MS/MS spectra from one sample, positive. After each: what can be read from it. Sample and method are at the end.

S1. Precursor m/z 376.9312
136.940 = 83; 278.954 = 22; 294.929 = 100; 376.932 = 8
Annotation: Likely inorganic or metal-containing ion. Retention 6.5 min.

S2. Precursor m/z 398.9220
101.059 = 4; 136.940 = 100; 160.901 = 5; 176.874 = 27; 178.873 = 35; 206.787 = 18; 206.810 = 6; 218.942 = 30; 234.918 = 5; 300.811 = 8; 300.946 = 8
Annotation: Likely inorganic or metal-containing ion. Retention 6.6 min.

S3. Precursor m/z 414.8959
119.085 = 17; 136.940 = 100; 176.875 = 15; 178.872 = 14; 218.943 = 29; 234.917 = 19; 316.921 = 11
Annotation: Losses from the precursor: H3PO4 to 316.921. Low-mass fragments fit 119.085 C9H11+. Formula: undetermined. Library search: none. Retention 6.6 min.

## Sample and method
Species: Homo sapiens
Mass spectrometer: Q-Exactive HF
Sample metadata: time: after training; treatment: after mindfulness training
Dataset: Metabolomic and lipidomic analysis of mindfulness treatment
